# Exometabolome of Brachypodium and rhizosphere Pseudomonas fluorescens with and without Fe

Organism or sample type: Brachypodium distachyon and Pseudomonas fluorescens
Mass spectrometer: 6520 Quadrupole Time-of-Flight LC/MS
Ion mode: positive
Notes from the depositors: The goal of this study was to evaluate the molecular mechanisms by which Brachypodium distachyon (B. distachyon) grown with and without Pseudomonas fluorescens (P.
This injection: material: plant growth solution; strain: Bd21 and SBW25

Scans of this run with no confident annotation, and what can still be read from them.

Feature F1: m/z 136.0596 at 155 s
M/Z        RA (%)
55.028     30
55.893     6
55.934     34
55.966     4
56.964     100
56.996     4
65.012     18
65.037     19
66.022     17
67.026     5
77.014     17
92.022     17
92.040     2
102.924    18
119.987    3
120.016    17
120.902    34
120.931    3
Best ion formula, uncertain: C4H10NO4+. This scan alone may not settle the call. Much of the strong signal is not assigned to this ion.

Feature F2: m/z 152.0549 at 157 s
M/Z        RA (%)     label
51.060     5
55.030     8
56.050     9          C3H6N+
56.966     8
71.046     3
77.059     4
107.034    9          C4H3N4+
110.033    32         C4H4N3O+
113.903    9
117.938    2
122.903    3
134.043    8
135.029    100        C5H3N4O+
135.077    4
135.095    3
136.009    9
136.030    22
152.055    52         C5H6N5O+ (precursor)
Ion formula C5H6N5O+; adduct and structure open. This scan alone may not settle the call. Confidence 0.97.

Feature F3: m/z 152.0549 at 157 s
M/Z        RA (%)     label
53.013     56         C2HN2+
53.053     2
55.029     100        C2H3N2+
55.060     7
56.964     26
65.075     7
68.023     25
68.058     2
71.951     26
80.024     26         C3H2N3+
80.062     3
82.039     5          C3H4N3+
93.010     26
93.047     3
111.039    25
111.081    2
Ion formula C5H6N5O+; adduct and structure open. This scan alone may not settle the call. Confidence 0.96.

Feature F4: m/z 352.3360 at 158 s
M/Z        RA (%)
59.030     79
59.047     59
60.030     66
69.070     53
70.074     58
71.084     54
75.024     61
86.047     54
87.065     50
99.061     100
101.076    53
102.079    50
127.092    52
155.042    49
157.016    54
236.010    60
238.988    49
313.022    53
Small ions: 69.070 C5H9+.

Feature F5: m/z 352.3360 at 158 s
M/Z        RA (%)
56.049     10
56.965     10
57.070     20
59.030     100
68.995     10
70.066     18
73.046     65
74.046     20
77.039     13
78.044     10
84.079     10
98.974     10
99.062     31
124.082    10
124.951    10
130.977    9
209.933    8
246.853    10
Small ions: 57.070 C4H9+, 56.049 C3H6N+.

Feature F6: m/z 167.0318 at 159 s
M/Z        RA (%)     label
53.000     4
53.037     4
56.964     10
65.038     100        C5H5+
65.072     5
67.053     18         C5H7+
68.060     4
68.997     4
71.044     7
80.963     4
93.031     11
96.944     4
121.027    40         C7H5O2+
122.029    4
123.040    5
123.895    4
150.940    4
167.032    20         C8H7O4+ (precursor)
Likely formula C8H6O4 ([M+H]+, ion C8H7O4+). Confidence 0.78.

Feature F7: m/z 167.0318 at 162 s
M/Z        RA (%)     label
53.041     9
55.016     6
56.965     11
65.038     100        C5H5+
65.072     6
65.084     5
66.040     10
77.037     9          C6H5+
80.049     9
81.033     9          C5H5O+
96.044     10
96.941     6
121.027    91         C7H5O2+
121.074    5
123.042    7
142.030    7
149.079    8
167.032    17         C8H7O4+ (precursor)
Best ion formula, uncertain: C8H7O4+. This scan alone may not settle the call. Confidence 0.76.

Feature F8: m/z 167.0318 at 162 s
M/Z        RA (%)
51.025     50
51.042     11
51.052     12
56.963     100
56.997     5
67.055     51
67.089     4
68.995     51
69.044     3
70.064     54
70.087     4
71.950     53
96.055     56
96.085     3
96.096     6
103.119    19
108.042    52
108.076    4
Small ions: 67.055 C5H7+.
